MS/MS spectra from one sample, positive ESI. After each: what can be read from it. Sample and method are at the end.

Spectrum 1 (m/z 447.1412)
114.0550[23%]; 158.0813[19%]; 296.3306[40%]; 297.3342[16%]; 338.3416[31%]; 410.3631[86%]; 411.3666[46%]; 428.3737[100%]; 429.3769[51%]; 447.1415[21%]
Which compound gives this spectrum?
The ion is C24H24NaO7+. A better scan would help confirm this. Much of the strong signal is not assigned to this ion. RT = 10.7 min

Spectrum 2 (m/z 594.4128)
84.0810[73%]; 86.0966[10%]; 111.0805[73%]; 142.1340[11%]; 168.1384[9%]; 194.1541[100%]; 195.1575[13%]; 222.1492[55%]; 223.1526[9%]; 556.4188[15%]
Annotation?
Tentative composition C30H61NO8P+. Estimated probability 0.55. RT = 10.7 min.
Assigned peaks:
  222.1492 C13H20NO2+
  194.1541 C12H20NO+
  168.1384 C10H18NO+
  111.0805 C7H11O+
  86.0966 C5H12N+
  84.0810 C5H10N+

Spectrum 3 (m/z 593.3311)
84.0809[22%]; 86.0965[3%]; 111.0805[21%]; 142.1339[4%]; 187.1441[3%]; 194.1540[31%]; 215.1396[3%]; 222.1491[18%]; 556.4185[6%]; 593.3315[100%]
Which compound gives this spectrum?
Low-mass fragments fit 142.1339 C7H16N3+, 111.0805 C7H11O+, 86.0965 C5H12N+, 84.0809 C5H10N+. Commonly read as 84.0809 (lysine or pipecolate immonium), though other structures fit. RT = 10.7 min

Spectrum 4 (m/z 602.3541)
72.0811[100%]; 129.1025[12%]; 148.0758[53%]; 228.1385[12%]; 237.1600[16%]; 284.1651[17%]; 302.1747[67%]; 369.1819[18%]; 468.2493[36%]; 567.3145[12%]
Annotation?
Tentative composition C31H48N5O7+. This ion alone may not settle the call. Estimated probability 0.79. RT = 10.6 min.
Assigned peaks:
  468.2493 C26H34N3O5+
  369.1819 C21H25N2O4+
  302.1747 C18H24NO3+
  284.1651 C18H22NO2+
  237.1600 C13H21N2O2+
  228.1385 C15H18NO+
  148.0758 C9H10NO+
  129.1025 C6H13N2O+
  72.0811 C4H10N+

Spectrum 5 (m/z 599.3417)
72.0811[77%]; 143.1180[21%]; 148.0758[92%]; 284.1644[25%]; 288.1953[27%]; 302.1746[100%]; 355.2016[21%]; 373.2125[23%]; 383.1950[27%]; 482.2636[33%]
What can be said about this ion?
Tentative composition C32H47N4O7+. Estimated probability 0.54. RT = 10.6 min.
Assigned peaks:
  482.2636 C27H36N3O5+
  383.1950 C22H27N2O4+
  373.2125 C21H29N2O4+
  355.2016 C21H27N2O3+
  302.1746 C18H24NO3+
  288.1953 C18H26NO2+
  284.1644 C18H22NO2+
  148.0758 C9H10NO+
  143.1180 C7H15N2O+
  72.0811 C4H10N+

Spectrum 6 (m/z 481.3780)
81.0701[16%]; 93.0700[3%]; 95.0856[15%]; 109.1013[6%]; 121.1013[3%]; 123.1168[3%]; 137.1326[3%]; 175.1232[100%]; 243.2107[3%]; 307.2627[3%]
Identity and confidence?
Tentative formulas, best first: C31H49N2O2+ (score 0.55, explains 94%). Under C31H49N2O2+: assigned ions: 175.1232 C11H15N2+, 109.1013 C8H13+, 95.0856 C7H11+, 81.0701 C6H9+. RT = 10.9 min

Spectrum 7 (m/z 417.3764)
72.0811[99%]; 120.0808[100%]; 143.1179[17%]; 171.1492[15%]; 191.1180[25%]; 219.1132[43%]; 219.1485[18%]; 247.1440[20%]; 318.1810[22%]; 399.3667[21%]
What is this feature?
Ion C24H50NO4+, likely [M+H]+ of C24H49NO4; structure open. The selected precursor is its M+1 isotope peak. Estimated probability 0.85. RT = 10.7 min

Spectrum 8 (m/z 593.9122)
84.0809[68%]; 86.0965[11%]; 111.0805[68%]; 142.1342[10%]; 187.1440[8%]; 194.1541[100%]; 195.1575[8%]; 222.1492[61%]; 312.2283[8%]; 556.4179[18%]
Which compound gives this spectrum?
Low-mass fragments fit 142.1342 C7H16N3+, 111.0805 C7H11O+, 86.0965 C5H12N+, 84.0809 C5H10N+. Commonly read as 84.0809 (lysine or pipecolate immonium), though other structures fit. RT = 10.7 min

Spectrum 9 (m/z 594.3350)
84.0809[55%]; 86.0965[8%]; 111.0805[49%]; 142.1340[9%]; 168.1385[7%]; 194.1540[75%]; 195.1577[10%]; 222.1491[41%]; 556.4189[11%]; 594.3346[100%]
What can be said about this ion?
Tentative formulas, best first: C25H48N5O11+ (score 0.13, explains 88%). Low-mass fragments fit 168.1385 C10H18NO+, 142.1340 C7H16N3+, 111.0805 C7H11O+, 86.0965 C5H12N+, 84.0809 C5H10N+. Commonly read as 84.0809 (lysine or pipecolate immonium), though other structures fit. RT = 10.7 min

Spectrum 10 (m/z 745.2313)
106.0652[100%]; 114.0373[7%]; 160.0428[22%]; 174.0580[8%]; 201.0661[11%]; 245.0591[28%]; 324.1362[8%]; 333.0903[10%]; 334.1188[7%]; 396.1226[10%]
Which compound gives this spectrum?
Ion C33H41N6O10S2+, likely [M+H]+ of C33H40N6O10S2; structure open. Estimated probability 0.80. RT = 10.7 min.
Assigned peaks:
  174.0580 C7H12NO2S+
  160.0428 C6H10NO2S+
  114.0373 C5H8NS+
  106.0652 C7H8N+
Candidates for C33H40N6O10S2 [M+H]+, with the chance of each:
  CC1(C)SC(C(NC(=O)C(NC(=O)C(NC(=O)C(NC=O)c2ccccc2)C2NC(C(=O)O)C(C)(C)S2)c2ccccc2)C(=O)O)NC1C(=O)O (in silico): 11%
  CC1(C)SC(CN(C(=O)O)C(=O)C(NC(=O)C(NC(=O)C(NC=O)c2ccccc2)C2NC(C(=O)O)C(C)(C)S2)c2ccccc2)NC1C(=O)O (in silico): 5%
  something else: 84%

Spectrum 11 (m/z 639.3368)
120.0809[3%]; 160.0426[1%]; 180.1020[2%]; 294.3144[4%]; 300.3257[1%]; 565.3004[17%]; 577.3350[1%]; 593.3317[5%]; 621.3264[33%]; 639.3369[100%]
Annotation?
Tentative formulas, best first: C32H48N4NaO8+ (score 0.19, explains 93%). Neutral losses: H2O to 621.3264, CH2O2 to 593.3317. Low-mass fragments fit 120.0809 C8H10N+. RT = 10.7 min

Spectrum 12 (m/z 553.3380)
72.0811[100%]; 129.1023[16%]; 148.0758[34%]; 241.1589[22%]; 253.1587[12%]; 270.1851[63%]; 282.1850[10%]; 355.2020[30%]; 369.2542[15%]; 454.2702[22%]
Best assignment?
Tentative formulas, best first: C31H45N4O5+ (score 0.17, explains 100%). Low-mass fragments fit 129.1023 C6H13N2O+, 72.0811 C4H10N+. RT = 10.7 min

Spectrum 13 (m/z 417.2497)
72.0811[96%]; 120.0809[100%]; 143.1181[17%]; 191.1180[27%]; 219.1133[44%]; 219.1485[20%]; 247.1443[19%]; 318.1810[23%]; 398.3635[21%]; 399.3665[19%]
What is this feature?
Tentative formulas, best first: C22H33N4O4+ (score 0.17, explains 81%). Low-mass fragments fit 143.1181 C7H15N2O+, 120.0809 C8H10N+, 72.0811 C4H10N+. Commonly read as 120.0809 (phenylalanine immonium), though other structures fit. RT = 10.6 min

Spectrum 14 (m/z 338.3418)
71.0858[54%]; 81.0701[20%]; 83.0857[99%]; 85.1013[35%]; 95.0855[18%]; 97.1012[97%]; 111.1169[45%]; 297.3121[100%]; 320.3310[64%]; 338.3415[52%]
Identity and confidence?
The ion is C22H44NO+. Estimated probability 1.00. RT = 10.8 min.
Assigned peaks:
  338.3415 C22H44NO+ (precursor)
  320.3310 C22H42N+ loss of H2O
  111.1169 C8H15+
  97.1012 C7H13+
  95.0855 C7H11+
  85.1013 C6H13+
  83.0857 C6H11+
  81.0701 C6H9+
  71.0858 C5H11+

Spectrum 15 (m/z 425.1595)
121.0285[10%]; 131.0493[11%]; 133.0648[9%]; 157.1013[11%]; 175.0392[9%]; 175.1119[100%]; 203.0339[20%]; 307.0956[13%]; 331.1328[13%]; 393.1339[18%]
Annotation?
[M+H]+ of C24H24O7; a weak lead is Butyrolactone I, COC(=O)C1(Cc2ccc(O)c(CC=C(C)C)c2)OC(=O)C(O)=C1c1ccc(O)cc1 or something close to it. Estimated probability 0.67. RT = 10.7 min.
Assigned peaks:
  393.1339 C23H21O6+ loss of CH4O
  331.1328 C22H19O3+ loss of C2H6O4
  307.0956 C19H15O4+
  203.0339 C11H7O4+
  175.1119 C12H15O+
  175.0392 C10H7O3+
  157.1013 C12H13+
  133.0648 C9H9O+
  131.0493 C9H7O+
  121.0285 C7H5O2+

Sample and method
Source: Penicillium
MS platform: Q Exactive
Preparation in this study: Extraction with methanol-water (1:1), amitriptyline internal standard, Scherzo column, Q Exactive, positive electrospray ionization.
Sample metadata: extract: methanol-water (1:1); time: 1 month; method: Scherzo column, positive ESI, Q Exactive; material: fungal Mycelia
Project: Tomato Endophyte Positive Mode
Repository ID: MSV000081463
